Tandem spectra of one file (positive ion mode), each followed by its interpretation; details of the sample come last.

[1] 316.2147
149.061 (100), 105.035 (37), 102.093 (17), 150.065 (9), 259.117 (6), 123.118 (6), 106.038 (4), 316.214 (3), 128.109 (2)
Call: C16H30NO5+; most likely C16H29NO5 as [M+H]+. No structure assigned. This scan alone may not settle the call. Confidence 0.76. Elutes at 144 s.

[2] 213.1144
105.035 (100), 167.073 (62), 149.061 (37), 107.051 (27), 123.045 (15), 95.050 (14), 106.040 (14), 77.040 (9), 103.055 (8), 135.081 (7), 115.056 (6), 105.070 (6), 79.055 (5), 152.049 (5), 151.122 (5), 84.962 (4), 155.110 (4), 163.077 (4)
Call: C11H17O4+; most likely C11H16O4 as [M+H]+. No structure assigned. This scan alone may not settle the call. Confidence 0.78. Elutes at 149 s.
Candidates for C11H16O4 [M+H]+, with the chance of each: 4-(3-hydroxypropyl)-2,6-dimethoxyphenol, COc1cc(CCCO)cc(OC)c1O, p=0.10; 2-[2-hydroxyethoxy(phenyl)methoxy]ethanol, OCCOC(OCCO)c1ccccc1, p=0.03; other, p=0.87

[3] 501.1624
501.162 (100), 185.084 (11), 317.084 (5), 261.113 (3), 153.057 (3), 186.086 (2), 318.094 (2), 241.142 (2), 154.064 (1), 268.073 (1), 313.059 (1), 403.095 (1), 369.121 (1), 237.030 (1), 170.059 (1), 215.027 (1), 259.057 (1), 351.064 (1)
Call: The ion is C20H30NaO13+. This scan alone may not settle the call. Confidence 0.93. Elutes at 151 s.

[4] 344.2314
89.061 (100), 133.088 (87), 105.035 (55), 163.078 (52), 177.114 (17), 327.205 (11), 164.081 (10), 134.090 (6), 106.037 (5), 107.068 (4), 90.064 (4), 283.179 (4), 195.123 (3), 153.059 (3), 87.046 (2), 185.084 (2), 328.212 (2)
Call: Likely heptaethylene glycol, OCCOCCOCCOCCOCCOCCOCCO (C14H30O8, [M+NH4]+). Class: Organooxygen compounds. Confidence 0.88. Elutes at 157 s.
Candidates for C14H30O8 [M+NH4]+, with the chance of each: heptaethylene glycol, OCCOCCOCCOCCOCCOCCOCCO, p=0.88; other, p=0.12

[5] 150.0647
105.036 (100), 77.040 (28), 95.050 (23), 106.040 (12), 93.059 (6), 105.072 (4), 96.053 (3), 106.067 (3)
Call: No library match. Formula candidates: C7H8N3O+ (82% of fragment height). Top candidate: [M+H]+ of C7H7N3O. Elutes at 166 s.

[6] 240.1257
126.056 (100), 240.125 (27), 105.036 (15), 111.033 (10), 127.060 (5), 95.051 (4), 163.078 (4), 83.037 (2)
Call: C12H18NO4+; most likely C12H17NO4 as [M+H]+. No structure assigned. Confidence 0.74. Elutes at 169 s.

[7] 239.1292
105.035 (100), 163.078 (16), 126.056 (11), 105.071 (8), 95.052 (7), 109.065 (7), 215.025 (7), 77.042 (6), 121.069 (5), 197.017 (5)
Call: C13H19O4+; most likely C13H18O4 as [M+H]+. No structure assigned. Class: Benzene and substituted derivatives. This scan alone may not settle the call. Confidence 0.92. Elutes at 173 s.
Candidates for C13H18O4 [M+H]+, with the chance of each: 1-(2-hydroxypropoxy)propan-2-yl benzoate, CC(O)COCC(C)OC(=O)c1ccccc1, p=0.11; 3-(3-hydroxypropoxy)propyl benzoate, O=C(OCCCOCCCO)c1ccccc1, p=0.08; 2-(2-hydroxypropoxy)propyl benzoate, CC(O)COC(C)COC(=O)c1ccccc1, p=0.07; 1-(1-hydroxypropan-2-yloxy)propan-2-yl benzoate, CC(CO)OCC(C)OC(=O)c1ccccc1, p=0.05; 2-(1-hydroxypropan-2-yloxy)propyl benzoate, CC(CO)OC(C)COC(=O)c1ccccc1, p=0.04; other, p=0.65

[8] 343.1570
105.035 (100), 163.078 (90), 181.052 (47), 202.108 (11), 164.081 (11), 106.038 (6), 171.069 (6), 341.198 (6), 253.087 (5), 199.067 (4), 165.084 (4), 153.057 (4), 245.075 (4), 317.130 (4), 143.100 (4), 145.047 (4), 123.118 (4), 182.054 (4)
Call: Tentatively Di(propylene glycol) dibenzoate, CC(COCC(C)OC(=O)c1ccccc1)OC(=O)c1ccccc1 or a related isomer (C20H22O5, [M+H]+). This scan alone may not settle the call. Confidence 0.66. Elutes at 174 s.
Candidates for C20H22O5 [M+H]+, with the chance of each: Di(propylene glycol) dibenzoate, CC(COCC(C)OC(=O)c1ccccc1)OC(=O)c1ccccc1, p=0.28; 2-(2-benzoyloxypropoxy)propyl benzoate, CC(COC(=O)c1ccccc1)OCC(C)OC(=O)c1ccccc1, p=0.17; 3-(3-benzoyloxypropoxy)propyl benzoate, O=C(OCCCOCCCOC(=O)c1ccccc1)c1ccccc1, p=0.09; other, p=0.46

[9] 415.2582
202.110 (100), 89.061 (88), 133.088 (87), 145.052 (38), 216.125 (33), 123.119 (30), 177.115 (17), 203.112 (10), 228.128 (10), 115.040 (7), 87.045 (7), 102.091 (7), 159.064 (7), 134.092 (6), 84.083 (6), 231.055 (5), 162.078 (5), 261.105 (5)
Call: Best ion formula, uncertain: C18H39O10+. Some main peaks are unassigned, so the spectrum may be mixed. Elutes at 179 s.

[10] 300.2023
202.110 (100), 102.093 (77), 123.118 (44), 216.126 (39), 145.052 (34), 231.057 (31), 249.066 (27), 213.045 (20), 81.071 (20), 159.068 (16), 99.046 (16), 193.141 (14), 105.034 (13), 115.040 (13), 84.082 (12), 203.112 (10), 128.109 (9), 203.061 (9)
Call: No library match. Formula: undetermined. Small ions: 123.118 C9H15+, 99.046 C5H7O2+, 81.071 C6H9+. Elutes at 179 s.

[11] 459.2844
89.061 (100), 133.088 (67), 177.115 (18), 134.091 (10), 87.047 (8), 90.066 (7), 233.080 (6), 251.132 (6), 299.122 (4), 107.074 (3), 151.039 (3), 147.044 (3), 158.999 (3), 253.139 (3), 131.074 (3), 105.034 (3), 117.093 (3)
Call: Likely decaethylene glycol, OCCOCCOCCOCCOCCOCCOCCOCCOCCOCCO (C20H42O11, [M+H]+). Class: Organooxygen compounds. Confidence 0.86. Elutes at 187 s.
Candidates for C20H42O11 [M+H]+, with the chance of each: decaethylene glycol, OCCOCCOCCOCCOCCOCCOCCOCCOCCOCCO, p=0.86; other, p=0.14

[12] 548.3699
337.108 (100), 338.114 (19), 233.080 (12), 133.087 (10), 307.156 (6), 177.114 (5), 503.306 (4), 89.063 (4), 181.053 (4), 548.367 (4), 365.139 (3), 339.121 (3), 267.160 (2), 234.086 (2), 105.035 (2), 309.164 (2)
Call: Best ion formula, uncertain: C24H54NO12+. This scan alone may not settle the call. Some main peaks are unassigned, so the spectrum may be mixed. Elutes at 194 s.

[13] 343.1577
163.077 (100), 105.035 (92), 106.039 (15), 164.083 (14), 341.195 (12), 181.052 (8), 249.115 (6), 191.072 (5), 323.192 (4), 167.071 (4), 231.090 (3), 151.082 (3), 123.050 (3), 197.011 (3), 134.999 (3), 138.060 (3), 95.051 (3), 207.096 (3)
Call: [M+H]+ of C20H22O5; best candidate, uncertain: Di(propylene glycol) dibenzoate, CC(COCC(C)OC(=O)c1ccccc1)OC(=O)c1ccccc1. Class: Benzene and substituted derivatives. Confidence 0.59. Elutes at 196 s.
Candidates for C20H22O5 [M+H]+, with the chance of each: Di(propylene glycol) dibenzoate, CC(COCC(C)OC(=O)c1ccccc1)OC(=O)c1ccccc1, p=0.59; 2-(2-benzoyloxypropoxy)propyl benzoate, CC(COC(=O)c1ccccc1)OCC(C)OC(=O)c1ccccc1, p=0.11; 3-(3-benzoyloxypropoxy)propyl benzoate, O=C(OCCCOCCCOC(=O)c1ccccc1)c1ccccc1, p=0.10; 2-(1-benzoyloxypropan-2-yloxy)propyl benzoate, CC(COC(=O)c1ccccc1)OC(C)COC(=O)c1ccccc1, p=0.09; other, p=0.11

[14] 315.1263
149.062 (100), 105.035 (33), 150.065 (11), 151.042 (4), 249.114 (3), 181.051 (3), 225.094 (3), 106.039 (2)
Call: [M+H]+ of C18H18O5; best candidate, uncertain: Diethylene glycol dibenzoate, O=C(OCCOCCOC(=O)c1ccccc1)c1ccccc1. Confidence 0.56. Elutes at 196 s.
Candidates for C18H18O5 [M+H]+, with the chance of each: Diethylene glycol dibenzoate, O=C(OCCOCCOC(=O)c1ccccc1)c1ccccc1, p=0.56; other, p=0.44

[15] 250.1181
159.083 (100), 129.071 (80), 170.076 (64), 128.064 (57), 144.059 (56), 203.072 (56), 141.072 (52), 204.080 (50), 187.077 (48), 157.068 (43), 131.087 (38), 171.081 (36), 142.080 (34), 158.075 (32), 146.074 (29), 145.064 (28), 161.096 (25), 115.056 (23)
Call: Best ion formula, uncertain: C14H17O4+. The selected precursor is its M+1 isotope peak. Confidence 0.84. Elutes at 197 s.

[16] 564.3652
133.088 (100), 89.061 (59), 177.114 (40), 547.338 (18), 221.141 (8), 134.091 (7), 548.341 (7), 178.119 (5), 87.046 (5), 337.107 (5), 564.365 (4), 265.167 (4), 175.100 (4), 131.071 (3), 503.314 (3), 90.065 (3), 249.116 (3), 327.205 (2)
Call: Best ion formula, uncertain: C24H54NO13+. This scan alone may not settle the call. Confidence 0.89. Elutes at 198 s.

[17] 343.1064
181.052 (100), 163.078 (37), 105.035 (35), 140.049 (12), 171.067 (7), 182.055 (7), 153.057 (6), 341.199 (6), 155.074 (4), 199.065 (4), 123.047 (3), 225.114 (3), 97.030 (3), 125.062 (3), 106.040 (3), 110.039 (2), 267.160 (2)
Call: Best ion formula, uncertain: C15H19O9+. This scan alone may not settle the call. Some main peaks are unassigned, so the spectrum may be mixed. Elutes at 198 s.

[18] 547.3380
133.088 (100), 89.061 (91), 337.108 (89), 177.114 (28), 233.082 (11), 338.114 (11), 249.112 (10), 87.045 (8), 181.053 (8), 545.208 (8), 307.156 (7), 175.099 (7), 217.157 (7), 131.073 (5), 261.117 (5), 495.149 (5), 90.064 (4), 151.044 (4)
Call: Best ion formula, uncertain: C24H51O13+. This scan alone may not settle the call. Some main peaks are unassigned, so the spectrum may be mixed. Elutes at 199 s.

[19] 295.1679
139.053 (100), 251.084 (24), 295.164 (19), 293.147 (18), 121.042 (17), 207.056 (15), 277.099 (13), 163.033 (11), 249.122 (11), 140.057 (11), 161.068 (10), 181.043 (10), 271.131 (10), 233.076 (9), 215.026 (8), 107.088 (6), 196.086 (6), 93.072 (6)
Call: C15H23N2O4+; most likely C15H22N2O4 as [M+H]+. No structure assigned. This scan alone may not settle the call. Confidence 0.77. Elutes at 199 s.

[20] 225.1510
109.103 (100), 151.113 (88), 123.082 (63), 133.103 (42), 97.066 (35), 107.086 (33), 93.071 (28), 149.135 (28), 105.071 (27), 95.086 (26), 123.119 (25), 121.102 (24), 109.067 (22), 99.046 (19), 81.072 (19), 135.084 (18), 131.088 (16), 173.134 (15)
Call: The ion is C13H21O3+. This scan alone may not settle the call. Confidence 0.96. Elutes at 201 s.

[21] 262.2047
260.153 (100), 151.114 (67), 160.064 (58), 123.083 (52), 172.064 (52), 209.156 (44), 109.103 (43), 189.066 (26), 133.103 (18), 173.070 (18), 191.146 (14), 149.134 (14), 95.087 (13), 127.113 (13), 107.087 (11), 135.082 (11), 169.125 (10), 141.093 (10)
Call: Best ion formula, uncertain: C13H28NO4+. This scan alone may not settle the call. Some main peaks are unassigned, so the spectrum may be mixed. Elutes at 201 s.

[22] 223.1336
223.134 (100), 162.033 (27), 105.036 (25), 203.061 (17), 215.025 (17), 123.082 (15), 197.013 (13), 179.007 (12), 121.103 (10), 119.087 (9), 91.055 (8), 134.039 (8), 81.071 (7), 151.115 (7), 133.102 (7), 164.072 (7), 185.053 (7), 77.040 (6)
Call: Best ion formula, uncertain: C13H19O3+. This scan alone may not settle the call. Elutes at 203 s.

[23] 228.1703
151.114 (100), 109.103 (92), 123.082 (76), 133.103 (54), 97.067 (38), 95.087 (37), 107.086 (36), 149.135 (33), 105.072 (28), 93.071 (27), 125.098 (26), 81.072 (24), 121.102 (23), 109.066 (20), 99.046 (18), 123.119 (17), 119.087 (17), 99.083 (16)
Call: C13H23O3+; most likely C13H22O3 as [M+H]+. No structure assigned. The selected precursor is its M+1 isotope peak. Confidence 0.74. Elutes at 205 s.

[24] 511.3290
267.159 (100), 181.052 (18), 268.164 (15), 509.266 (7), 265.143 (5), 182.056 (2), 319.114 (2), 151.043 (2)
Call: The ion is C26H48NaO8+. This scan alone may not settle the call. Confidence 0.91. Elutes at 207 s.

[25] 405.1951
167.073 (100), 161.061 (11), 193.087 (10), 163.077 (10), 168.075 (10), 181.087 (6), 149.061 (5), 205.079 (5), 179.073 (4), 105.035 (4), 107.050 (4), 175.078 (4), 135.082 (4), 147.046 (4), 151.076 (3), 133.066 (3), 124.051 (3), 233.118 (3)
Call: The ion is C22H29O7+. Some main peaks are unassigned, so the spectrum may be mixed. Elutes at 208 s.

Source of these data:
Source: Homo sapiens
Instrument: maXis
Preparation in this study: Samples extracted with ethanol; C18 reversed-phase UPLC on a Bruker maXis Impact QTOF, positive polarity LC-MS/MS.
Clinical group: healthy late preterm infant
Material: oral cavity swab
Method: C18 RP-UPLC maXis Impact positive mode
